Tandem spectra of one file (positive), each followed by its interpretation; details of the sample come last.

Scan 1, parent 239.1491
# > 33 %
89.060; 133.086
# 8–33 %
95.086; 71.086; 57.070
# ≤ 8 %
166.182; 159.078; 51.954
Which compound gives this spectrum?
[M+H]+ of C10H22O6; probably pentaethylene glycol, OCCOCCOCCOCCOCCO or a near isomer. Estimated probability 0.82. RT 422 s.
Ranked candidates for C10H22O6 [M+H]+: pentaethylene glycol, OCCOCCOCCOCCOCCO, p=0.44 | not listed, p=0.56

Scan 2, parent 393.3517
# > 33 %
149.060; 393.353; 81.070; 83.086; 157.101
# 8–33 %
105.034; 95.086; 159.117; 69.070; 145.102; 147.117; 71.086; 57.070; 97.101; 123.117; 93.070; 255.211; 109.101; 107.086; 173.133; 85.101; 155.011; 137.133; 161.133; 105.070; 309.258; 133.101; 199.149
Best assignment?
Ion formula probably C29H45+. Another ion of the same compound would help confirm this. Estimated probability 0.85. RT 424 s.

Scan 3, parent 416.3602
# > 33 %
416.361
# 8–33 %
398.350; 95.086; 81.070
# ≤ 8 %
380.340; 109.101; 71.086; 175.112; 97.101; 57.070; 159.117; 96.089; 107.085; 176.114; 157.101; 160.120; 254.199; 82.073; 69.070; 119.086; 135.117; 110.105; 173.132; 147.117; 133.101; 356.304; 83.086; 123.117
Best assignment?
The ion is C28H47O2+. The selected precursor is its M+1 isotope peak. Estimated probability 0.96. RT 435 s.

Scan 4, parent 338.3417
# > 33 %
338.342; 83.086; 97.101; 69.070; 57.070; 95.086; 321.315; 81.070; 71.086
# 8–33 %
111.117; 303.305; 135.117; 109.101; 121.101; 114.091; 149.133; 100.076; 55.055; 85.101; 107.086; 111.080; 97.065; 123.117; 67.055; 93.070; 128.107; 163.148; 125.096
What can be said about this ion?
Peaks explained: 321.315 C22H41O+, 97.101 C7H13+, 95.086 C7H11+, 83.086 C6H11+, 69.070 C5H9+, 57.070 C4H9+. Ion C22H44NO+, likely [M+H]+ of C22H43NO; structure open. Estimated probability 0.95. RT 439 s.

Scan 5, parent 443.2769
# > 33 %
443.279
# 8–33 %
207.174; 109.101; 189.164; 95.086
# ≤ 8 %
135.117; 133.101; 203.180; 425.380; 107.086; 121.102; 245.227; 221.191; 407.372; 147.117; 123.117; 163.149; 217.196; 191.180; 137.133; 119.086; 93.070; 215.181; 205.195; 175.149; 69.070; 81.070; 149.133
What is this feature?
Ion formula probably C25H40NaO5+. Estimated probability 0.69. RT 429 s.

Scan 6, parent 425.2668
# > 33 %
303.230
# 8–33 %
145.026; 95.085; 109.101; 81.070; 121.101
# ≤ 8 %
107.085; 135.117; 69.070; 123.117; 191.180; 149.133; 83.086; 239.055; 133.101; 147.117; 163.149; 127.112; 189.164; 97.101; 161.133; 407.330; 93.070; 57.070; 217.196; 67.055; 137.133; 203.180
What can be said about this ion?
Fragments: 303.230 C18H32NaO2+, 145.026 C7H6NaO2+, 109.101 C8H13+, 95.085 C7H11+. Ion C25H38NaO4+, likely [M+Na]+ of C25H38O4; structure open. Estimated probability 0.77. RT 406 s.

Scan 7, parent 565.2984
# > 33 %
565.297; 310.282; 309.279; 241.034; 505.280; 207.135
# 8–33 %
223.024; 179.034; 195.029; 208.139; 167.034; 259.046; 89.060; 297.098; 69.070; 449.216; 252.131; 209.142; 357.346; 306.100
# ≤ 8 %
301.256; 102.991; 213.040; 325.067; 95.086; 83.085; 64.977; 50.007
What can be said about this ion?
Fragments with one fitting formula: 95.086 C7H11+, 89.060 C4H9O2+, 69.070 C5H9+. Commonly read as 89.060 (polyethylene glycol unit), though other structures fit. RT 404 s.

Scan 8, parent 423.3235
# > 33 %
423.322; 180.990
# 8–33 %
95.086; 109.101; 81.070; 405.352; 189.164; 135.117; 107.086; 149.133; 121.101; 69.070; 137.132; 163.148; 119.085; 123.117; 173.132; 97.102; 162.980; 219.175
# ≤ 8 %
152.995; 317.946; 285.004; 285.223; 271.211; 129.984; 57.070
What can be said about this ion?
Ion C27H44NaO2+, likely [M+Na]+ of C27H44O2; structure open. A better scan would help confirm this. Estimated probability 0.70. RT 441 s.
Ranked candidates for C27H44O2 [M+Na]+: alfacalcidol, C=C1C(=CC=C2CCCC3(C)C2CCC3C(C)CCCC(C)C)CC(O)CC1O, p=0.07 | Calcidiol, C=C1CCC(O)CC1=CC=C1CCCC2(C)C1CCC2C(C)CCCC(C)(C)O, p=0.06 | CC(=O)C1(C)CCC2C(C)(CCC3(C)C4CC(C)(C)CCC4(C)CCC23C)C1=O, p=0.05 | 24-oxocholesterol (LMST01010133), CC(C)C(=O)CCC(C)C1CCC2C3CC=C4CC(O)CCC4(C)C3CCC12C, p=0.04 | 7-alpha-hydroxy-4-cholesten-3-one, CC(C)CCCC(C)C1CCC2C3C(O)CC4=CC(=O)CCC4(C)C3CCC12C, p=0.03 | not listed, p=0.75

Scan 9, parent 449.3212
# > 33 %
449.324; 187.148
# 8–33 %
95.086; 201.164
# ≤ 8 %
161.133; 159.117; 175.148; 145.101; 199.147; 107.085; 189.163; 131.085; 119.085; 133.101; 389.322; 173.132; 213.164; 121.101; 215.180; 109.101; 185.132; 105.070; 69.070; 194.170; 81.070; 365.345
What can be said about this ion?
Formula candidates: C34H41+ (89% of fragment height). Fragments with one fitting formula: 161.133 C12H17+, 159.117 C12H15+, 145.101 C11H13+, 133.101 C10H13+, 131.085 C10H11+, 119.085 C9H11+, 107.085 C8H11+, 95.086 C7H11+. RT 411 s.

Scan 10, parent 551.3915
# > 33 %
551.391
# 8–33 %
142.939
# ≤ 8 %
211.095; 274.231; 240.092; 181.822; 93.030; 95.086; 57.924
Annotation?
The ion is C30H56NaO7+. A better scan would help confirm this. RT 430 s.

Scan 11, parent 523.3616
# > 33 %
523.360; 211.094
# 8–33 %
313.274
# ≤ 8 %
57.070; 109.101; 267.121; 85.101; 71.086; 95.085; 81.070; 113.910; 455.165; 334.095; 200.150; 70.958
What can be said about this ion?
Assigned ions: 313.274 C19H37O3+, 211.094 C9H16NaO4+. Ion formula probably C28H52NaO7+. RT 406 s.

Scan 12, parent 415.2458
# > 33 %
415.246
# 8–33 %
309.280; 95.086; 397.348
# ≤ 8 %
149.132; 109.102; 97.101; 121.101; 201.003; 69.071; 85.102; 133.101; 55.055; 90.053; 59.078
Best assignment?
Fragments with one fitting formula: 149.132 C11H17+, 133.101 C10H13+, 121.101 C9H13+, 109.102 C8H13+, 95.086 C7H11+, 85.102 C6H13+, 55.055 C4H7+. RT 407 s.

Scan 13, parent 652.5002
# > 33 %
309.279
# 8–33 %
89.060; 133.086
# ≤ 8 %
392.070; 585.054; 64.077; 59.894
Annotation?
[M+NH4]+ of C34H66O10; a weak lead is CCCCCCCCC=CCCCCCCCC(=O)OCCOCCOCCOCCOCCOCCOCCOCCO or something close to it. Estimated probability 0.56. RT 404 s.
Ranked candidates for C34H66O10 [M+NH4]+: CCCCCCCCC=CCCCCCCCC(=O)OCCOCCOCCOCCOCCOCCOCCOCCO, p=0.56 | not listed, p=0.44

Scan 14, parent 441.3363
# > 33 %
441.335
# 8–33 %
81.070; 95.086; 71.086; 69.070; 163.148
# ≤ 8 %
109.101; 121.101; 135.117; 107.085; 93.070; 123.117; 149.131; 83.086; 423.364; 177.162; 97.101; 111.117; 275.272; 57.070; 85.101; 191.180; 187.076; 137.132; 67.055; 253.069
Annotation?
Ion formula probably C29H45O3+. A better scan would help confirm this. Estimated probability 0.74. RT 434 s.

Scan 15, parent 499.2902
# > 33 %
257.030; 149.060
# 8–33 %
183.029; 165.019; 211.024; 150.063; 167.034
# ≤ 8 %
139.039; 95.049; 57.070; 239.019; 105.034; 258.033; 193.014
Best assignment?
Formula candidates: C26H43O9+ (80% of fragment height). Fragments with one fitting formula: 139.039 C7H7O3+, 95.049 C6H7O+. RT 414 s.

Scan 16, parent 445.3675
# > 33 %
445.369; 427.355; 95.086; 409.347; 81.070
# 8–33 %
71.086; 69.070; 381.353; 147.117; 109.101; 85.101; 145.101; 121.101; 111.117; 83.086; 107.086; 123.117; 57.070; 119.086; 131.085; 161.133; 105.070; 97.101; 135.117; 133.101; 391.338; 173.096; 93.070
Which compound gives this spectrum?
Main product ions: 409.347 C29H45O+, 95.086 C7H11+, 81.070 C6H9+, 71.086 C5H11+. Ion C29H49O3+, likely [M+H]+ of C29H48O3; structure open. Estimated probability 0.75. RT 423 s.

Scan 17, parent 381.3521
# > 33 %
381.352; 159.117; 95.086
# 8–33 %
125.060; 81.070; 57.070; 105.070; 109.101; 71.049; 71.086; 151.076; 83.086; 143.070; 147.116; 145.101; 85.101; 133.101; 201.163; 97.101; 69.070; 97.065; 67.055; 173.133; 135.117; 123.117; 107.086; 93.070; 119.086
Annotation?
Assigned ions: 159.117 C12H15+, 95.086 C7H11+, 81.070 C6H9+, 57.070 C4H9+. Ion C28H45+, likely [M+H-2H2O]+ of C28H48O2; structure open. Estimated probability 0.80. RT 405 s.

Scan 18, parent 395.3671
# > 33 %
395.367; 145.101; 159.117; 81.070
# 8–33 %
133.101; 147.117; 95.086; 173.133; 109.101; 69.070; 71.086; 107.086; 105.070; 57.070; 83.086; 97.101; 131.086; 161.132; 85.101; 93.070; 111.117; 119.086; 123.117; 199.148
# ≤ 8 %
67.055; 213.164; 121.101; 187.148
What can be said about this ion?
Fragments: 159.117 C12H15+, 145.101 C11H13+, 133.101 C10H13+, 81.070 C6H9+. Ion C29H47+, likely [M+H-2H2O]+ of C29H50O2; structure open. Estimated probability 0.86. RT 440 s.

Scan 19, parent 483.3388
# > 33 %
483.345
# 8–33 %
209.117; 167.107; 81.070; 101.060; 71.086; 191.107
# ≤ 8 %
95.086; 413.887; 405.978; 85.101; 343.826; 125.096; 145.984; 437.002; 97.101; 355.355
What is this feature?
Fragments with one fitting formula: 125.096 C8H13O+, 101.060 C5H9O2+, 97.101 C7H13+, 95.086 C7H11+, 85.101 C6H13+, 81.070 C6H9+, 71.086 C5H11+. RT 420 s.

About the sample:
Source: Homo sapiens
Instrument: Q Exactive
Sample metadata: method: C18 reverse phase, positive ESI, Q Exactive; clinical group: Staphylococcus aureus device infection; treatment: bacteriophage therapy with antibiotics; material: saliva swab; time: day 31; extract: methanol-water (4:1)
Project: Bacteriophage
